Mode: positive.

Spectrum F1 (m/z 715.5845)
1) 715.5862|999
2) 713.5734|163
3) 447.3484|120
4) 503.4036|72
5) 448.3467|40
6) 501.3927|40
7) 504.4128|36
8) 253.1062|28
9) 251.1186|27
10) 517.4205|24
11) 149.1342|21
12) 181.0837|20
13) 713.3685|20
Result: Best ion formula, uncertain: C45H79O6+. A better scan would help confirm this. Eluted at 544 s.

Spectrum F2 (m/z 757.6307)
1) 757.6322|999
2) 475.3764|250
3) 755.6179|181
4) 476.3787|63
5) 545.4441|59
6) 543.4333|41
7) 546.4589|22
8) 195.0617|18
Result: Best ion formula, uncertain: C46H86NaO6+. A better scan would help confirm this. Eluted at 576 s.

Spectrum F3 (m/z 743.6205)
1) 743.6201|999 precursor
2) 489.3942|177 C31H53O4+
3) 741.6062|136
4) 475.3781|121 C30H51O4+
5) 490.3953|50
6) 476.3808|28
7) 529.4239|28 C34H57O4+
8) 531.4424|22
9) 447.3479|18
10) 491.4077|13 C31H55O4+
11) 530.4321|11
12) 741.4536|9
13) 419.3111|9
14) 477.3867|9
15) 532.4475|8
Result: Best ion formula, uncertain: C47H83O6+. A better scan would help confirm this. Confidence 0.53. Eluted at 590 s.

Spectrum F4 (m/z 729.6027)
1) 729.6027|999 precursor
2) 517.4230|179
3) 518.4261|77
4) 519.4213|22
5) 433.3363|18
6) 687.5602|15
7) 489.3900|15 C29H54NaO4+
8) 195.0991|12 C9H16NaO3+
Result: C44H82NaO6+; most likely C44H82O6 as [M+Na]+. No structure assigned. A better scan would help confirm this. Confidence 0.78. Eluted at 602 s.

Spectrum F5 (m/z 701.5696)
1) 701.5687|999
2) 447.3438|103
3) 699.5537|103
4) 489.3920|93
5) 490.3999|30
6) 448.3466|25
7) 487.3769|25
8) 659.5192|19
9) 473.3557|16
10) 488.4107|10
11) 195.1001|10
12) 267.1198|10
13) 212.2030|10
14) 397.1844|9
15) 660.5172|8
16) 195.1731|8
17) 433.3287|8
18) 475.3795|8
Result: Best ion formula, uncertain: C44H77O6+. A better scan would help confirm this. Eluted at 522 s.

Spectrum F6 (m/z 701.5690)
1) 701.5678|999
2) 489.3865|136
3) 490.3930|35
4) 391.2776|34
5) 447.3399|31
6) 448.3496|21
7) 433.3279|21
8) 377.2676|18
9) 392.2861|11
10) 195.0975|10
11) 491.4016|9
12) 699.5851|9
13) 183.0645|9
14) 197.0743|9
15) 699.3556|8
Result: Ion formula C42H78NaO6+; adduct and structure open. A better scan would help confirm this. Eluted at 581 s.

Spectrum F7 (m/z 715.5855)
1) 715.5873|999 precursor
2) 461.3630|122 C29H49O4+
3) 197.0809|34 C10H13O4+
4) 329.1632|32
Result: Best ion formula, uncertain: C43H80NaO6+. Eluted at 602 s.

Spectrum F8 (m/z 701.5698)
1) 701.5697|999 precursor
2) 489.3917|150
3) 490.3946|43
4) 391.2834|19 C24H39O4+
5) 377.2685|18 C23H37O4+
6) 503.4039|14
7) 491.4045|10 C29H56NaO4+
8) 447.3458|10 C28H47O4+
9) 405.2994|8 C25H41O4+
10) 659.5254|8
11) 433.3357|8
12) 660.5316|7
13) 504.4116|7
14) 392.2862|6
Result: C42H78NaO6+; most likely C42H78O6 as [M+Na]+. No structure assigned. Class: Glycerolipids. A better scan would help confirm this. Confidence 0.86. Eluted at 587 s.

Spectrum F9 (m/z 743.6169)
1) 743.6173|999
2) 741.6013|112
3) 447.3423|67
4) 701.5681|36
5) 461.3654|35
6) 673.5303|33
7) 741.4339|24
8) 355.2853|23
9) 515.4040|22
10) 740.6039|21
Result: Best ion formula, uncertain: C45H84NaO6+. Eluted at 545 s.

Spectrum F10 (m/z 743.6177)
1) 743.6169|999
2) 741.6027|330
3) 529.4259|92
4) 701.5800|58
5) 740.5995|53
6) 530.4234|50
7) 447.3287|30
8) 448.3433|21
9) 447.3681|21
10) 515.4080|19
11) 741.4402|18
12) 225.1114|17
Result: Best ion formula, uncertain: C45H84NaO6+. A better scan would help confirm this. Eluted at 550 s.

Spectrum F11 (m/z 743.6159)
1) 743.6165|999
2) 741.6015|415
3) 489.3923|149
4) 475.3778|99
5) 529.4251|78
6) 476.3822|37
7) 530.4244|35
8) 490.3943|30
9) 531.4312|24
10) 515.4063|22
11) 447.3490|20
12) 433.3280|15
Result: Best ion formula, uncertain: C47H83O6+. A better scan would help confirm this. Eluted at 588 s.

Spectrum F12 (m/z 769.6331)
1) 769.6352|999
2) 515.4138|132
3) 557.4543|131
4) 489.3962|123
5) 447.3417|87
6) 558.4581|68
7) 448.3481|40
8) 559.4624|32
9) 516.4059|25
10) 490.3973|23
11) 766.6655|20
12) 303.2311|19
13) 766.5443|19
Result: Best ion formula, uncertain: C49H85O6+. A better scan would help confirm this. Eluted at 602 s.

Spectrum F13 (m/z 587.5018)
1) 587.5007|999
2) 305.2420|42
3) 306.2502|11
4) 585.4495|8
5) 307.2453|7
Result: Ion formula C36H68NaO4+; adduct and structure open. Eluted at 573 s.

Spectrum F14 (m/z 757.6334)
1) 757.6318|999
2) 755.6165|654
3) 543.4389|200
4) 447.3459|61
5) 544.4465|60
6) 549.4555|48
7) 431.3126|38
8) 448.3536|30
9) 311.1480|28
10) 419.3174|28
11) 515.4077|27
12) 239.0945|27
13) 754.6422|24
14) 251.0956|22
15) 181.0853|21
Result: Best ion formula, uncertain: C46H86NaO6+. A better scan would help confirm this. Eluted at 606 s.

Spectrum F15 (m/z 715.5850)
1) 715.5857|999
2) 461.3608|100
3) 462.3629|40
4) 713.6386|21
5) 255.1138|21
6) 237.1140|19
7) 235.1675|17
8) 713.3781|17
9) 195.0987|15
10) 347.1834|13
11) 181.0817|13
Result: Best ion formula, uncertain: C43H80NaO6+. Eluted at 605 s.

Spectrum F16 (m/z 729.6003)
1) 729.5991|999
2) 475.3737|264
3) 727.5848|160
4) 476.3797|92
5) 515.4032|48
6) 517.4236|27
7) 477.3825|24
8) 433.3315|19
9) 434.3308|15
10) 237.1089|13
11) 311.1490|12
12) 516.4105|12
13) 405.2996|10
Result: C44H82NaO6+; most likely C44H82O6 as [M+Na]+. No structure assigned. Eluted at 564 s.

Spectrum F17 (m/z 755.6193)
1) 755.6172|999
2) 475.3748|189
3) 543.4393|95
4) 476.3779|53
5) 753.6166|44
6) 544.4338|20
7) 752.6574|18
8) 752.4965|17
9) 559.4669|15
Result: Best ion formula, uncertain: C48H83O6+. Eluted at 539 s.

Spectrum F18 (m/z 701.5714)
1) 701.5707|999 precursor
2) 447.3469|146 C28H47O4+
3) 489.3924|137 C31H53O4+
4) 448.3476|33
5) 490.3906|26
6) 660.5181|14
7) 449.3439|13
8) 698.6019|10
Result: Best ion formula, uncertain: C44H77O6+. Eluted at 525 s.

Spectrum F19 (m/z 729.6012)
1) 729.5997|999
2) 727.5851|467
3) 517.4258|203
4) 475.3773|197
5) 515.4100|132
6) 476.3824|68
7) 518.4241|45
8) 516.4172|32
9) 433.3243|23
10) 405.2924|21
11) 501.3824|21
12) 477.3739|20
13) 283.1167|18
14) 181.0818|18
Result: Best ion formula, uncertain: C44H82NaO6+. Eluted at 561 s.

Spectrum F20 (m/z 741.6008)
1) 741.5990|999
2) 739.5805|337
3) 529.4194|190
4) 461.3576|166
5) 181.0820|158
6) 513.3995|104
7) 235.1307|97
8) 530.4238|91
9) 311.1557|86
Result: Best ion formula, uncertain: C47H81O6+. A better scan would help confirm this. Eluted at 565 s.

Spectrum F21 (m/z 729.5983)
1) 729.5999|999 precursor
2) 517.4230|88
3) 727.5881|73
4) 475.3746|45 C28H52NaO4+
5) 518.4291|29
6) 687.5538|23 C41H76NaO6+ (C3H6 lost)
7) 195.0992|16 C9H16NaO3+
8) 476.3756|15
9) 519.4230|13
10) 433.3210|11
11) 515.3999|9
Result: C44H82NaO6+; most likely C44H82O6 as [M+Na]+. No structure assigned. Class: Glycerolipids. A better scan would help confirm this. Confidence 0.83. Eluted at 567 s.

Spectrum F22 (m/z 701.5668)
1) 701.5671|999 precursor
2) 489.3893|118 C29H54NaO4+
3) 490.3911|52
4) 447.3336|31
5) 433.3276|30 C25H46NaO4+
6) 377.2678|24 C23H37O4+
7) 391.2841|23 C24H39O4+
8) 179.1042|17 C9H16NaO2+
Result: Best ion formula, uncertain: C42H78NaO6+. A better scan would help confirm this. Confidence 0.60. Eluted at 580 s.

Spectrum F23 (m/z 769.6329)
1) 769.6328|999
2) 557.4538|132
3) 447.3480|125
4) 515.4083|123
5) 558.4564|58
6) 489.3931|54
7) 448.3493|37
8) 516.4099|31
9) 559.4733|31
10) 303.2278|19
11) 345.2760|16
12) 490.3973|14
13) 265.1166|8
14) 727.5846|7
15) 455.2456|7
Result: Best ion formula, uncertain: C49H85O6+. A better scan would help confirm this. Eluted at 605 s.

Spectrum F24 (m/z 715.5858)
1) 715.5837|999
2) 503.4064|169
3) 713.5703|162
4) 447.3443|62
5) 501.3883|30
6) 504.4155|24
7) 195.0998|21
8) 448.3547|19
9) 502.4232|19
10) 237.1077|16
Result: Best ion formula, uncertain: C45H79O6+. A better scan would help confirm this. Eluted at 547 s.

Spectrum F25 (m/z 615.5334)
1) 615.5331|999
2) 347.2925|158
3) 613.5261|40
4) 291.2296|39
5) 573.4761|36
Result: Best ion formula, uncertain: C38H72NaO4+. This ion alone may not settle the call. Eluted at 589 s.

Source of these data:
MS platform: maXis
Material: synthetic acyl ester mixture with fatty acid C13:1
Method: LC-MS/MS, maXis Q-ToF, positive mode
Run type: standard
Dataset: Synthetic mixtures of acyl esters
